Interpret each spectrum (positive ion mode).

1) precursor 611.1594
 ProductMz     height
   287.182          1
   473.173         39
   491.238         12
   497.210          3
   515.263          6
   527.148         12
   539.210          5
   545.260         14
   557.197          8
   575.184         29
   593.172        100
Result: Ion formula probably C27H31O16+. A better scan would help confirm this. Some main peaks are unassigned, so the spectrum may be mixed. Observed at 34.8 min. Energy setting: 35.

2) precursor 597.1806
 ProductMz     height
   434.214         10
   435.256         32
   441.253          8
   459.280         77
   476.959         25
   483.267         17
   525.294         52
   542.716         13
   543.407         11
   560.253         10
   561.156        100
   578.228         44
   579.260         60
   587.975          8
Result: Ion formula probably C27H33O15+. Some main peaks are unassigned, so the spectrum may be mixed. Observed at 35.5 min. Energy setting: 35.

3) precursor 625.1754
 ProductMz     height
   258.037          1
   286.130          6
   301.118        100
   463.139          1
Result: Ion formula probably C28H33O16+. A better scan would help confirm this. Some main peaks are unassigned, so the spectrum may be mixed. Observed at 34.3 min. Energy setting: 35.

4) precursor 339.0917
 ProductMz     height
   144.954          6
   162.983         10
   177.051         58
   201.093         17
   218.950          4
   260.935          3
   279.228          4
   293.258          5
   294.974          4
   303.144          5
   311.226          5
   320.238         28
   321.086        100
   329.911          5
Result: Ion formula probably C12H19O11+. A better scan would help confirm this. Some main peaks are unassigned, so the spectrum may be mixed. Observed at 35.0 min. Energy setting: 35.

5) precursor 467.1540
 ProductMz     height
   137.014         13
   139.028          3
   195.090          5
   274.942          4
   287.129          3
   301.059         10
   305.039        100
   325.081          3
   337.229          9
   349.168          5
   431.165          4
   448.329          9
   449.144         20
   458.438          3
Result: Neutral losses: H2O to 449.144. Formula candidates: C24H24FN4O3S+ 0.31. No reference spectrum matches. Observed at 34.9 min. Energy setting: 35.

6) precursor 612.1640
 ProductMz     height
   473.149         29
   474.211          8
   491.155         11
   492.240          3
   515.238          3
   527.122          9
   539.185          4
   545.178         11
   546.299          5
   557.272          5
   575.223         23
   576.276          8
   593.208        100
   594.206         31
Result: Ion formula probably C27H31O16+. What was isolated is the M+1 isotope of that ion. Observed at 34.9 min. Energy setting: 35.

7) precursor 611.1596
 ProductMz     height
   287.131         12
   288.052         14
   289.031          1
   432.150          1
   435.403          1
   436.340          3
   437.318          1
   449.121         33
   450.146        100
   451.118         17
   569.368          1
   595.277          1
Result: Composition C27H31O16+; not identified further. A better scan would help confirm this. Some main peaks are unassigned, so the spectrum may be mixed. Observed at 36.1 min. Energy setting: 35.

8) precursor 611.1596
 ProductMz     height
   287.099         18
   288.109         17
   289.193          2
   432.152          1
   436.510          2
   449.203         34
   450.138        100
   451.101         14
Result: Composition C27H31O16+; not identified further. A better scan would help confirm this. Observed at 36.1 min. Energy setting: 35.
Assigned peaks: 451.101 = C24H19O9+ loss of C3H12O7 | 450.138 = C18H26O13+•

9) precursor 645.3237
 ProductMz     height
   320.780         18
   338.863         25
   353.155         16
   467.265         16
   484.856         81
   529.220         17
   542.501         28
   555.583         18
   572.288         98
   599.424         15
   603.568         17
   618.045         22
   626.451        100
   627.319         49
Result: Ion formula probably C33H50NaO11+. Some main peaks are unassigned, so the spectrum may be mixed. Observed at 35.8 min. Energy setting: 35.

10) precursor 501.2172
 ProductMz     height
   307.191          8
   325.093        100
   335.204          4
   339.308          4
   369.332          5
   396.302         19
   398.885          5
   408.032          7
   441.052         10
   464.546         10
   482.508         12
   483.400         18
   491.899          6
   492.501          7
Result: Formula candidates: C28H32F3N2OS+ 0.13. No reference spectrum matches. Observed at 34.1 min. Energy setting: 35.

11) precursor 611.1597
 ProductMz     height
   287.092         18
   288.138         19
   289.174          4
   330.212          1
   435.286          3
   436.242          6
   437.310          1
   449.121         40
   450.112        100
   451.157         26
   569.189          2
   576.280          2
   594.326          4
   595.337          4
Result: Composition C27H31O16+; not identified further. A better scan would help confirm this. Observed at 36.2 min. Energy setting: 35.

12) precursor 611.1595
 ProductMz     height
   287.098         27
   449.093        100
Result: Composition C27H31O16+; not identified further. A better scan would help confirm this. Observed at 35.9 min. Energy setting: 35.
Assigned peaks: 449.093 = C17H21O14+ loss of C10H10O2 | 287.098 = C9H19O10+

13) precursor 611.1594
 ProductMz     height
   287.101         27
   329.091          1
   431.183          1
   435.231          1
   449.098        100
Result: Composition C27H31O16+; not identified further. A better scan would help confirm this. Some main peaks are unassigned, so the spectrum may be mixed. Observed at 35.9 min. Energy setting: 35.

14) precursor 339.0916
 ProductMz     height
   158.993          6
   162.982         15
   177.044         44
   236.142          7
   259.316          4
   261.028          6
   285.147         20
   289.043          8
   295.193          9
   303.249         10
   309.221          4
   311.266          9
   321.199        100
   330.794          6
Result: Ion formula probably C12H19O11+. Some main peaks are unassigned, so the spectrum may be mixed. Observed at 34.3 min. Energy setting: 35.

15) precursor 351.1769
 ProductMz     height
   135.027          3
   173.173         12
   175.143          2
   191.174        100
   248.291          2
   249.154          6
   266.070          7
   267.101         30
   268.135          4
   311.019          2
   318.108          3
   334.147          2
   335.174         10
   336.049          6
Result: No formula scored well. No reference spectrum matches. Observed at 35.0 min. Energy setting: 35.

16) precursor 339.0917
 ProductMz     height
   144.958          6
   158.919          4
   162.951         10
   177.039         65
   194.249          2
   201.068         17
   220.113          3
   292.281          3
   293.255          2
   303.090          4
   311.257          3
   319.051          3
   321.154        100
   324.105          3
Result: Ion formula probably C12H19O11+. Some main peaks are unassigned, so the spectrum may be mixed. Observed at 35.0 min. Energy setting: 35.

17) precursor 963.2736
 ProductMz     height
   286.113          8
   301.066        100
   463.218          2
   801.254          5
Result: Ion formula probably C44H51O24+. Observed at 35.6 min. Energy setting: 35.

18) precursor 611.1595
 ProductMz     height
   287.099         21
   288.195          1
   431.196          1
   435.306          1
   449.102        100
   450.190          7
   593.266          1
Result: Composition C27H31O16+; not identified further. A better scan would help confirm this. Some main peaks are unassigned, so the spectrum may be mixed. Observed at 35.9 min. Energy setting: 35.

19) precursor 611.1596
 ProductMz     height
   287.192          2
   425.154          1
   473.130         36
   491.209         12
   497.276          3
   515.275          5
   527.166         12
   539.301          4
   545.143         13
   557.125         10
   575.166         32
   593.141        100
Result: Ion formula probably C27H31O16+. A better scan would help confirm this. Observed at 34.8 min. Energy setting: 35.

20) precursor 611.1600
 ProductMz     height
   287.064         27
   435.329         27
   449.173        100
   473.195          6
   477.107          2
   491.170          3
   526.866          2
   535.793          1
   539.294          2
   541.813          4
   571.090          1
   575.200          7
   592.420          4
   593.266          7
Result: Composition C27H31O16+; not identified further. A better scan would help confirm this. Some main peaks are unassigned, so the spectrum may be mixed. Observed at 36.3 min. Energy setting: 35.

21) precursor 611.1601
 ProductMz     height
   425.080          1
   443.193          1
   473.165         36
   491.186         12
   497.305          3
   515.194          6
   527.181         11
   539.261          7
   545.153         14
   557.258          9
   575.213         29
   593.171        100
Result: Ion formula probably C27H31O16+. A better scan would help confirm this. Some main peaks are unassigned, so the spectrum may be mixed. Observed at 34.8 min. Energy setting: 35.

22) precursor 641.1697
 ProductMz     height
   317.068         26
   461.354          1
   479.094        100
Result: Composition C28H33O17+; not identified further. A better scan would help confirm this. Observed at 36.3 min. Energy setting: 35.

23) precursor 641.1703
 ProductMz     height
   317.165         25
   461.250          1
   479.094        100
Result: Composition C28H33O17+; not identified further. A better scan would help confirm this. Observed at 36.3 min. Energy setting: 35.

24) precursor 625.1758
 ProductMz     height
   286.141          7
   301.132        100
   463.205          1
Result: Ion formula probably C28H33O16+. A better scan would help confirm this. Some main peaks are unassigned, so the spectrum may be mixed. Observed at 34.2 min. Energy setting: 35.

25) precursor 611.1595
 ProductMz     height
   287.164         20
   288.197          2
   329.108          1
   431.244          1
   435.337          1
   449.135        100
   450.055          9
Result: Ion formula probably C27H31O16+. A better scan would help confirm this. Some main peaks are unassigned, so the spectrum may be mixed. Observed at 36.0 min. Energy setting: 35.

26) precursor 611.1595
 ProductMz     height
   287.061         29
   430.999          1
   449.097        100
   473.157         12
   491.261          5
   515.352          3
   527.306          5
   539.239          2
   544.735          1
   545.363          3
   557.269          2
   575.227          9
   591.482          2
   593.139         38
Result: Composition C27H31O16+; not identified further. A better scan would help confirm this. Some main peaks are unassigned, so the spectrum may be mixed. Observed at 35.2 min. Energy setting: 35.

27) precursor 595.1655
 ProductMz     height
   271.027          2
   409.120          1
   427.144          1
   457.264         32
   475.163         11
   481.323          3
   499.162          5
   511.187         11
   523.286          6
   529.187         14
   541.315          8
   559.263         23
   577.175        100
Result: Ion formula probably C27H31O15+. A better scan would help confirm this. Some main peaks are unassigned, so the spectrum may be mixed. Observed at 34.1 min. Energy setting: 35.

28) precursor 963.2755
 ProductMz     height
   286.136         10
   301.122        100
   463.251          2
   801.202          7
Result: Ion formula probably C44H51O24+. A better scan would help confirm this. Observed at 35.7 min. Energy setting: 35.
Assigned peaks: 801.202 = C41H37O17+ loss of C3H14O7 | 301.122 = C21H17O2+ | 286.136 = C21H18O+•

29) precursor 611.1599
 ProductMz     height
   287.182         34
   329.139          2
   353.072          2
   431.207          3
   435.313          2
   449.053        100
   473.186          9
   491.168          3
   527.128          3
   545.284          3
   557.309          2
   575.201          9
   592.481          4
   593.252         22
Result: Composition C27H31O16+; not identified further. A better scan would help confirm this. Observed at 35.3 min. Energy setting: 35.

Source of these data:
Listed for the study as a whole: Petroselinum crispum, blank sample
MS platform: LTQ-FT (Thermo Fisher Scientific)
Sample metadata: organism: Petroselinum crispum; cultivar: Paramount; treatment: cultivation shelf grown
Dataset: LC-MS analysis of parsley
Accession: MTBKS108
